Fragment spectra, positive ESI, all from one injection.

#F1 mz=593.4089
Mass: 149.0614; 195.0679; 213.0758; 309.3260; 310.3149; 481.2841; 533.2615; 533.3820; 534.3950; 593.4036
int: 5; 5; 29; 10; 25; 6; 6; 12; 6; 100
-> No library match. No formula scored well. RT 6.1 min.

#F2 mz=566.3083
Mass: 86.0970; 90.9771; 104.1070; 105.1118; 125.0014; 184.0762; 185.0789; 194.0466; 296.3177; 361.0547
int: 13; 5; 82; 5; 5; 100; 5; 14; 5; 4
annotation: C5H12N+; -; C5H14NO+; -; -; C12H10NO+; -; -; -; -
-> Best ion formula, uncertain: C26H49NO10P+. RT 3.9 min.

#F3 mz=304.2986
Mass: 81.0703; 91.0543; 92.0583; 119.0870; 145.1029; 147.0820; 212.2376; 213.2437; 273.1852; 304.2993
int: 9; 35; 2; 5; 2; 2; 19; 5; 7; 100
annotation: C6H9+; C7H7+; -; -; -; -; C14H30N+ (loss of C7H8); -; -; C21H38N+ (precursor)
-> Tentatively Benzododecinium, CCCCCCCCCCCC[N+](C)(C)Cc1ccccc1 or a related isomer (C21H38N, [M]+). RT 6.6 min.
Structure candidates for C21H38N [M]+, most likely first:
Benzododecinium, CCCCCCCCCCCC[N+](C)(C)Cc1ccccc1: 0.13
something else: 0.87

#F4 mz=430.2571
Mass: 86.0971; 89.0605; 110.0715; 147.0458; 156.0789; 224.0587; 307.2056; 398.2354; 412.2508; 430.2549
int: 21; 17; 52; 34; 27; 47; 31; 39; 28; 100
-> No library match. No formula scored well. By mass alone: 89.0605 C4H9O2+, 86.0971 C5H12N+. Possible markers: 89.0605 (polyethylene glycol unit), 86.0971 (leucine or isoleucine immonium). RT 2.3 min.

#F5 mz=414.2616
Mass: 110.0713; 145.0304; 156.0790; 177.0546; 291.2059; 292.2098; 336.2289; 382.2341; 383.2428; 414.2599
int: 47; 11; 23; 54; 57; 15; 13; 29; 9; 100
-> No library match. No formula scored well. Mass differences fit CH4O to 382.2341. RT 2.6 min.

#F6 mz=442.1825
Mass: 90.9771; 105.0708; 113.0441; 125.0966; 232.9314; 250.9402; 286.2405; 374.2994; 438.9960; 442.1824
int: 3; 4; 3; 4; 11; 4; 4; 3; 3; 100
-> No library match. No formula scored well. By mass alone: 125.0966 C8H13O+, 105.0708 C8H9+. RT 4.5 min.

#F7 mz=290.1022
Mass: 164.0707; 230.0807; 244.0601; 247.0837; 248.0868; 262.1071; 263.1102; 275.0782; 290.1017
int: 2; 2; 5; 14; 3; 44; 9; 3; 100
annotation: C9H10NO2+; C13H12NO3+ (loss of C2H4O2); C13H10NO4+ (loss of C2H6O); C13H13NO4+•; -; C14H16NO4+ (loss of CO); -; -; C15H16NO5+ (precursor)
-> Ion C15H16NO5+, likely [M+H]+ of C15H15NO5; structure open. RT 3.0 min.

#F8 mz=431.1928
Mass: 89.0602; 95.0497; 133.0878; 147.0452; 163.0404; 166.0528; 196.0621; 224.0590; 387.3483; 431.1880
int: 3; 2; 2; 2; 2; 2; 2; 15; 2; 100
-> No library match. No formula scored well. By mass alone: 95.0497 C6H7O+, 89.0602 C4H9O2+. Possible markers: 89.0602 (polyethylene glycol unit). RT 2.3 min.

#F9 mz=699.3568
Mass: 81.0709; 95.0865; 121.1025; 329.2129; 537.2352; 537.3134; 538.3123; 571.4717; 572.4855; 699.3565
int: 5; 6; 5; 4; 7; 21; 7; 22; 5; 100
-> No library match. No formula scored well. By mass alone: 95.0865 C7H11+. RT 4.9 min.

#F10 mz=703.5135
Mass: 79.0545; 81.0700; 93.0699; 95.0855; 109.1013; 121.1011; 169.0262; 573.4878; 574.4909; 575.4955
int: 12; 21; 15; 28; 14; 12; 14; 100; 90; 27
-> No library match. No formula scored well. By mass alone: 121.1011 C9H13+, 109.1013 C8H13+, 95.0855 C7H11+, 93.0699 C7H9+, 81.0700 C6H9+, 79.0545 C6H7+. RT 6.2 min.

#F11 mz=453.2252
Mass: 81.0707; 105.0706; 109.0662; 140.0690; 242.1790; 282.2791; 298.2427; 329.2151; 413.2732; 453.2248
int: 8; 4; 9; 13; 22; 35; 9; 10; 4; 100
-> The ion is C25H34NaO6+. This ion alone may not settle the call. RT 5.0 min.

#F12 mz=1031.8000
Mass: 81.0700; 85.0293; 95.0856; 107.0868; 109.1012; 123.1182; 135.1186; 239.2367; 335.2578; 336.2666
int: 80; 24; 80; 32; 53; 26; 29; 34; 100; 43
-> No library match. No formula scored well. By mass alone: 109.1012 C8H13+, 95.0856 C7H11+, 85.0293 C4H5O2+, 81.0700 C6H9+. RT 6.4 min.

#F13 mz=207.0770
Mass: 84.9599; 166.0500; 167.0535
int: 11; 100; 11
annotation: -; C8H8NO3+ (loss of C2H3N); -
-> Best ion formula, uncertain: C10H11N2O3+. RT 2.1 min.

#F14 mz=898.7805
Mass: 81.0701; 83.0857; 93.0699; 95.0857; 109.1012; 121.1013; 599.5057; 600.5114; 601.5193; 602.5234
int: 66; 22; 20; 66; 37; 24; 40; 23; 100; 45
annotation: C6H9+; C6H11+; C7H9+; C7H11+; C8H13+; C9H13+; C39H67O4+; C39H68O4+•; C39H69O4+; -
-> Best ion formula, uncertain: C57H104NO6+. RT 6.5 min.

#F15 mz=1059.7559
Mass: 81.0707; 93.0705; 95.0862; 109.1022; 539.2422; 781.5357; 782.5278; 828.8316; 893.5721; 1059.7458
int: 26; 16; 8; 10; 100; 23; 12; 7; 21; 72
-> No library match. No formula scored well. By mass alone: 95.0862 C7H11+, 93.0705 C7H9+, 81.0707 C6H9+. RT 6.7 min.

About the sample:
Species: Zea mays with Bacillus subtilis
Instrument: Q-Exactive
Preparation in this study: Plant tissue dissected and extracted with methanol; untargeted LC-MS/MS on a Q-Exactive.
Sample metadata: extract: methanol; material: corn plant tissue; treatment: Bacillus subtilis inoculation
Study: Corn-Bacillus Interaction V
Accession: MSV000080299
